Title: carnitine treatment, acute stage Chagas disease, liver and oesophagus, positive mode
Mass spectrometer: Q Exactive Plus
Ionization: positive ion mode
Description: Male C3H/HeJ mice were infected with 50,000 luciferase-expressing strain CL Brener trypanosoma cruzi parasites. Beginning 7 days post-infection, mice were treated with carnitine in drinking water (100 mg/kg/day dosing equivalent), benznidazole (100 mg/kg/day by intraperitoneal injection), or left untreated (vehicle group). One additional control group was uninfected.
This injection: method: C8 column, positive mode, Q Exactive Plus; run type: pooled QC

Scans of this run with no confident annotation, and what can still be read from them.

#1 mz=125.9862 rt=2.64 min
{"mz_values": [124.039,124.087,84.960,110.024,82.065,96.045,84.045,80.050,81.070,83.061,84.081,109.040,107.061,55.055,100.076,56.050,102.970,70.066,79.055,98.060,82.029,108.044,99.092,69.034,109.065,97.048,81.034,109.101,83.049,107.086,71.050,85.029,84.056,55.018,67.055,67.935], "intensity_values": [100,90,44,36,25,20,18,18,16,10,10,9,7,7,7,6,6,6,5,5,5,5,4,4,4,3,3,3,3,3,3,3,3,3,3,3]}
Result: No formula scored well. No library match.

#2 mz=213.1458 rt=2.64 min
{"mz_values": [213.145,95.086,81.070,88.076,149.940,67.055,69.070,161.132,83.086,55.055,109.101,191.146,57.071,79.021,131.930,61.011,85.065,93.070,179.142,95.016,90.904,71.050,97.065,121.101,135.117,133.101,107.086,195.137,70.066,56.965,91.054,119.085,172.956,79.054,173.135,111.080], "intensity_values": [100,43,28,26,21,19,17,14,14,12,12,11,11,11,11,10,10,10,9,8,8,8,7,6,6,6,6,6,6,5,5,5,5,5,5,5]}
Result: Small ions: 57.071 C4H9+. No formula scored well. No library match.

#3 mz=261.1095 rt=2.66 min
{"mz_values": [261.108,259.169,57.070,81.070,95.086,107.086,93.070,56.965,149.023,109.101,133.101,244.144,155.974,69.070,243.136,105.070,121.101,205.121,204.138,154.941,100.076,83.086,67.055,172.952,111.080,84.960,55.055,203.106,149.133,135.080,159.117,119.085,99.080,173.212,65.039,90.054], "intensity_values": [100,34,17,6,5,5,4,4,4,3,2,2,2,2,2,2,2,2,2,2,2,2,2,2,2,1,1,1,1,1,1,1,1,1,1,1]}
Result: Ion formula probably C13H18NaO4+. This ion alone may not settle the call.
Peak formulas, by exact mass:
m/z 55.055 C4H7+
m/z 57.070 C4H9+
m/z 67.055 C5H7+
m/z 69.070 C5H9+
m/z 81.070 C6H9+
m/z 83.086 C6H11+
m/z 93.070 C7H9+
m/z 95.086 C7H11+
m/z 105.070 C8H9+
m/z 107.086 C8H11+
m/z 109.101 C8H13+
m/z 111.080 C7H11O+
m/z 121.101 C9H13+
m/z 133.101 C10H13+
m/z 149.023 C8H5O3+
m/z 203.106 C13H15O2+ (H3NaO2 lost)
m/z 261.108 precursor

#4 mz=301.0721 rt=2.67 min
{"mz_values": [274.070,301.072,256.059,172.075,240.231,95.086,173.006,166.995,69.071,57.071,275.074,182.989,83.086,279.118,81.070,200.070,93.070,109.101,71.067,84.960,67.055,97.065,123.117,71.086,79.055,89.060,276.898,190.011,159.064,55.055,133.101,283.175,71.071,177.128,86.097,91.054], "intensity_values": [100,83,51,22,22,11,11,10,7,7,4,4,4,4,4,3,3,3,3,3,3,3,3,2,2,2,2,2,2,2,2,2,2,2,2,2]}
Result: Ion formula probably C12H14N4NaO2S+. The call may need more than this one scan. Much of the strong signal is not assigned to this ion.

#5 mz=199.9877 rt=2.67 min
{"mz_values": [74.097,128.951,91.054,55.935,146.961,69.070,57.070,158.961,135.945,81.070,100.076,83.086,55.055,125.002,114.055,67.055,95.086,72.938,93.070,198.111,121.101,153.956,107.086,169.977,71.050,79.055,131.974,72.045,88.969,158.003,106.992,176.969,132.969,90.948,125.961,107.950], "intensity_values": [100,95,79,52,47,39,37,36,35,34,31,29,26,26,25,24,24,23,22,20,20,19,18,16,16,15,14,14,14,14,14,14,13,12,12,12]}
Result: Probably not a sample metabolite as such: iron adduct ion, FeC5H8N2O3+.

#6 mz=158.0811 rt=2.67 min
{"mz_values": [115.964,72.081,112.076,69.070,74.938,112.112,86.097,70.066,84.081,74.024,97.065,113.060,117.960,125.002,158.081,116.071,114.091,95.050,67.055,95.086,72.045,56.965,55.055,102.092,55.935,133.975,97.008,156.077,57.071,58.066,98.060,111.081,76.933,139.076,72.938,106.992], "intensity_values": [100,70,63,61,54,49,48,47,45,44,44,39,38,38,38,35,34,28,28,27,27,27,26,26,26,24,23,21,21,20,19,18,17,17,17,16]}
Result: Likely formula C7H11NO3 ([M+H]+, ion C7H12NO3+).
Peak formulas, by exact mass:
m/z 55.055 C4H7+
m/z 57.071 C4H9+
m/z 58.066 C3H8N+
m/z 67.055 C5H7+ (C2H5NO3 lost)
m/z 69.070 C5H9+ (C2H3NO3 lost)
m/z 70.066 C4H8N+ (C3H4O3 lost)
m/z 72.045 C3H6NO+ (C4H6O2 lost)
m/z 72.081 C4H10N+ (C3H2O3 lost)
m/z 74.024 C2H4NO2+ (C5H8O lost)
m/z 84.081 C5H10N+ (C2H2O3 lost)
m/z 86.097 C5H12N+ (C2O3 lost)
m/z 95.050 C6H7O+ (CH5NO2 lost)
m/z 97.065 C6H9O+ (CH3NO2 lost)
m/z 98.060 C5H8NO+ (C2H4O2 lost)
m/z 102.092 C5H12NO+ (C2O2 lost)
m/z 112.076 C6H10NO+ (CH2O2 lost)
m/z 113.060 C6H9O2+ (CH3NO lost)
m/z 114.091 C6H12NO+ (CO2 lost)
m/z 116.071 C5H10NO2+ (C2H2O lost)

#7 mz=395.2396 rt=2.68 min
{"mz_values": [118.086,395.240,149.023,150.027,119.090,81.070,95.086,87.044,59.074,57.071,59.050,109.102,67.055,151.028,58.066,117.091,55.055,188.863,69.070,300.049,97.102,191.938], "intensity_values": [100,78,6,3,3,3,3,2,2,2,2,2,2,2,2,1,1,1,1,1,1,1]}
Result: Ion formula probably C20H36NaO6+. This scan alone may not settle the call. Much of the strong signal is not assigned to this ion.

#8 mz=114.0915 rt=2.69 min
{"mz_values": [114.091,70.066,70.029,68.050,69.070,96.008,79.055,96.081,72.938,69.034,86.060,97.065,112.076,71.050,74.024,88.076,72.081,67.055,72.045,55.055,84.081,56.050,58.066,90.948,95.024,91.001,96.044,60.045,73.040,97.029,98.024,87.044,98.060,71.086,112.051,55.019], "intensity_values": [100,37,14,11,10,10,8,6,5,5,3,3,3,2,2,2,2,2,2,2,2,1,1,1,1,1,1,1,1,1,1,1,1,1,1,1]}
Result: Likely formula C6H11NO ([M+H]+, ion C6H12NO+).
Peak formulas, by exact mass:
m/z 55.055 C4H7+ (C2H5NO lost)
m/z 67.055 C5H7+ (CH5NO lost)
m/z 68.050 C4H6N+ (C2H6O lost)
m/z 69.034 C4H5O+ (C2H7N lost)
m/z 69.070 C5H9+ (CH3NO lost)
m/z 70.029 C3H4NO+ (C3H8 lost)
m/z 70.066 C4H8N+ (C2H4O lost)
m/z 71.050 C4H7O+ (C2H5N lost)
m/z 72.045 C3H6NO+ (C3H6 lost)
m/z 72.081 C4H10N+ (C2H2O lost)
m/z 79.055 C6H7+ (H2O + NH3 lost)
m/z 84.081 C5H10N+ (CH2O lost)
m/z 86.060 C4H8NO+ (C2H4 lost)
m/z 88.076 C4H10NO+ (C2H2 lost)
m/z 96.081 C6H10N+ (H2O lost)
m/z 97.065 C6H9O+ (NH3 lost)
m/z 114.091 precursor

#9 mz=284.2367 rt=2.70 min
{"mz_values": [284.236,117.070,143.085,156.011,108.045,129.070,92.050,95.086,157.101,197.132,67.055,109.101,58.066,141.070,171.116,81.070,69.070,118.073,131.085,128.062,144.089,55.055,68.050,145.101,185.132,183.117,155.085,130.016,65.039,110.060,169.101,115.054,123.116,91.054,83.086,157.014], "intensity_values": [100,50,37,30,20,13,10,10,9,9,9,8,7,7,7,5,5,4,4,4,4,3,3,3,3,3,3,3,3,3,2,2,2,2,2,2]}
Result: Likely formula C20H29N ([M+H]+, ion C20H30N+).
Candidates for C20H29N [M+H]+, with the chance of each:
CN(C)CCC=C1c2ccccc2CCC2CCCCC12: 0.28
something else: 0.72
Peak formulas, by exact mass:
m/z 55.055 C4H7+
m/z 58.066 C3H8N+
m/z 65.039 C5H5+
m/z 67.055 C5H7+
m/z 68.050 C4H6N+
m/z 69.070 C5H9+
m/z 81.070 C6H9+
m/z 92.050 C6H6N+
m/z 95.086 C7H11+
m/z 109.101 C8H13+
m/z 115.054 C9H7+
m/z 117.070 C9H9+
m/z 123.116 C9H15+
m/z 129.070 C10H9+
m/z 131.085 C10H11+
m/z 141.070 C11H9+
m/z 143.085 C11H11+
m/z 145.101 C11H13+
m/z 155.085 C12H11+
m/z 157.101 C12H13+
m/z 169.101 C13H13+
m/z 171.116 C13H15+
m/z 183.117 C14H15+
m/z 185.132 C14H17+ (C6H13N lost)
m/z 197.132 C15H17+ (C5H13N lost)
m/z 284.236 precursor

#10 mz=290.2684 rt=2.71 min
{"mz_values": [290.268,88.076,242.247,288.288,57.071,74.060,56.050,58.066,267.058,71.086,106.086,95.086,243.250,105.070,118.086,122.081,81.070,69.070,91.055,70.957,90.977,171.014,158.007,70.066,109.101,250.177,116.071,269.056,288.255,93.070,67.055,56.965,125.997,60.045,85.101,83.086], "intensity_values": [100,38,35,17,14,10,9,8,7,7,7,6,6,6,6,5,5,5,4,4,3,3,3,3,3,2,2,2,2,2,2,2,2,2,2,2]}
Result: Likely formula C16H35NO3 ([M+H]+, ion C16H36NO3+). Likely class: Organonitrogen compounds.
Candidates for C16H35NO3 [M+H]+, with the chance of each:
N,N-bis(2-hydroxyethyl)dodecan-1-amine oxide, CCCCCCCCCCCC[N+]([O-])(CCO)CCO: 0.49
something else: 0.51
Peak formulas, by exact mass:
m/z 56.050 C3H6N+
m/z 57.071 C4H9+
m/z 58.066 C3H8N+
m/z 60.045 C2H6NO+
m/z 67.055 C5H7+
m/z 69.070 C5H9+
m/z 70.066 C4H8N+
m/z 71.086 C5H11+
m/z 74.060 C3H8NO+
m/z 81.070 C6H9+
m/z 83.086 C6H11+
m/z 85.101 C6H13+
m/z 88.076 C4H10NO+
m/z 91.055 C7H7+
m/z 93.070 C7H9+
m/z 95.086 C7H11+
m/z 105.070 C8H9+
m/z 106.086 C4H12NO2+
m/z 109.101 C8H13+
m/z 116.071 C5H10NO2+
m/z 118.086 C5H12NO2+
m/z 122.081 C4H12NO3+
m/z 242.247 C15H32NO+ (CH4O2 lost)
m/z 290.268 precursor

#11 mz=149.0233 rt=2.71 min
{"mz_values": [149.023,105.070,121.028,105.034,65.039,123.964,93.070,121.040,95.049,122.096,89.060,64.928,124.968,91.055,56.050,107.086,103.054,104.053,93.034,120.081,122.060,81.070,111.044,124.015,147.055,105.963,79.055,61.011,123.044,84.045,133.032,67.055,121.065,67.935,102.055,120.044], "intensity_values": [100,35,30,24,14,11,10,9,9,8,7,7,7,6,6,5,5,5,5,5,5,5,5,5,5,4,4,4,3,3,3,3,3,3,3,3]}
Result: Precursor loses CO to 121.028, CO2 to 105.034. Small ions: 102.055 C4H8NO2+, 93.034 C6H5O+, 84.045 C4H6NO+, 65.039 C5H5+. No formula scored well. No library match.

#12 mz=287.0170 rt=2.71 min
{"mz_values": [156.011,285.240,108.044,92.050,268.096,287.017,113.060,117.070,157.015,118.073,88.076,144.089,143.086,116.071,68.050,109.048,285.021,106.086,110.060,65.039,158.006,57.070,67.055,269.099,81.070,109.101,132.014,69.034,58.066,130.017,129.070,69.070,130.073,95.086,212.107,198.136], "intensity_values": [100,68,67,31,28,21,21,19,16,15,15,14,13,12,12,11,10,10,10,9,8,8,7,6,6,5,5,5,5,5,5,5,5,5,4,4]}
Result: Small ions: 110.060 C6H8NO+, 108.044 C6H6NO+, 81.070 C6H9+, 69.034 C4H5O+, 68.050 C4H6N+, 67.055 C5H7+, 65.039 C5H5+, 58.066 C3H8N+, 57.070 C4H9+. No formula scored well. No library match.

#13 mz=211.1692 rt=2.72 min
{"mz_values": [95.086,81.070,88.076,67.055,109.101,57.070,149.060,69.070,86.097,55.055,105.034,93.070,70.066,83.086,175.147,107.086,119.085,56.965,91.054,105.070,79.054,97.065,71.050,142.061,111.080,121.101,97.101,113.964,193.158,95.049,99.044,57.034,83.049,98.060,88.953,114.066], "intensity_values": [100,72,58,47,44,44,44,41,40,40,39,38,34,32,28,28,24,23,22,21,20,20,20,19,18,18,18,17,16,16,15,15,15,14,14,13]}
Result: Precursor loses H2O to 193.158, 2 H2O to 175.147. Small ions: 121.101 C9H13+, 111.080 C7H11O+, 109.101 C8H13+, 107.086 C8H11+, 99.044 C5H7O2+, 97.101 C7H13+, 97.065 C6H9O+, 95.086 C7H11+, 95.049 C6H7O+, 93.070 C7H9+, 83.086 C6H11+, 83.049 C5H7O+, 81.070 C6H9+, 79.054 C6H7+, 71.050 C4H7O+, 69.070 C5H9+, 67.055 C5H7+, 57.070 C4H9+, 57.034 C3H5O+, 55.055 C4H7+. No formula scored well. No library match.

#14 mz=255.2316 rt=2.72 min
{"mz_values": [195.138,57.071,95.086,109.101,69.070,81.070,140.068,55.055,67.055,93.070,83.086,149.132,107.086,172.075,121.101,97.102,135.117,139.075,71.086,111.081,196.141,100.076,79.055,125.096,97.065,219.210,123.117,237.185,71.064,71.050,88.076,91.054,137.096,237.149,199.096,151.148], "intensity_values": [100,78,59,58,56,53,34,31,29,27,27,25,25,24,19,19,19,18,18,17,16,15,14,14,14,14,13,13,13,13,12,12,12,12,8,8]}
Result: Ion formula C16H31O2+; adduct and structure open. Likely class: Fatty Acyls.
Peak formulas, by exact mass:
m/z 55.055 C4H7+
m/z 57.071 C4H9+
m/z 67.055 C5H7+
m/z 69.070 C5H9+
m/z 71.050 C4H7O+
m/z 71.086 C5H11+
m/z 79.055 C6H7+
m/z 81.070 C6H9+
m/z 83.086 C6H11+
m/z 91.054 C7H7+
m/z 93.070 C7H9+
m/z 95.086 C7H11+
m/z 97.065 C6H9O+
m/z 97.102 C7H13+
m/z 107.086 C8H11+
m/z 109.101 C8H13+
m/z 111.081 C7H11O+
m/z 121.101 C9H13+
m/z 123.117 C9H15+
m/z 125.096 C8H13O+
m/z 135.117 C10H15+
m/z 137.096 C9H13O+
m/z 151.148 C11H19+
m/z 219.210 C16H27+ (2 H2O lost)

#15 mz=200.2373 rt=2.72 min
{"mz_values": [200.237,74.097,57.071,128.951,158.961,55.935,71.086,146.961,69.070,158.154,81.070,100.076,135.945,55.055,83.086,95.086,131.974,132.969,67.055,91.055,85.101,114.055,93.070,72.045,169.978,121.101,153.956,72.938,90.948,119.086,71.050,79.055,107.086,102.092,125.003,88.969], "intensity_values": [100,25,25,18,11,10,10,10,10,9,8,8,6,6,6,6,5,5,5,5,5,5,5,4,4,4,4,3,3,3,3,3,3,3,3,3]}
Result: Ion formula probably C13H30N+. This scan alone may not settle the call.

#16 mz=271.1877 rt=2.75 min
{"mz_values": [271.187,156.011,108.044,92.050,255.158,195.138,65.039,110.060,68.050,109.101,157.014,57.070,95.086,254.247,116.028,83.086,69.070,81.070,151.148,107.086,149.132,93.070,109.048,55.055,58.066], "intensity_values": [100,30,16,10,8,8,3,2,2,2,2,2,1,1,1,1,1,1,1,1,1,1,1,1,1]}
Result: Ion formula C13H28NaO4+; adduct and structure open. This ion alone may not settle the call.
